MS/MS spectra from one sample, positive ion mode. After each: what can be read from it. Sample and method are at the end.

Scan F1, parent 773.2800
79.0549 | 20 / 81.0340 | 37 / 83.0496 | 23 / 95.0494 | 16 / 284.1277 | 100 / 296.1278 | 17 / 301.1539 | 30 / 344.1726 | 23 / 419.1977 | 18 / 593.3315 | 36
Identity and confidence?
Low-mass fragments fit 95.0494 C6H7O+, 83.0496 C5H7O+, 81.0340 C5H5O+, 79.0549 C6H7+. Retention 265 s.

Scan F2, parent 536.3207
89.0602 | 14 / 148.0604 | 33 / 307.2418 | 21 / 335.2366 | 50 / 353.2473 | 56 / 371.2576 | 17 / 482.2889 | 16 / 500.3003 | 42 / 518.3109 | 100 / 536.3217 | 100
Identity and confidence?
Low-mass fragments fit 89.0602 C4H9O2+. Retention 265 s.

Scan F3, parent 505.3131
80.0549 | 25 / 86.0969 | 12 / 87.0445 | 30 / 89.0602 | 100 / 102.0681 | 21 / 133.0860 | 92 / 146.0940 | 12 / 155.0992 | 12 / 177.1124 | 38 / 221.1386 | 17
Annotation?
Low-mass fragments fit 89.0602 C4H9O2+, 87.0445 C4H7O2+, 86.0969 C5H12N+. Often a marker: 89.0602 (polyethylene glycol unit); isomers are possible. Retention 266 s.

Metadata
Organism: Homo sapiens
Mass spectrometer: Q Exactive
Material: feces
Method: Q Exactive
Project: AMG SeedGrant
Repository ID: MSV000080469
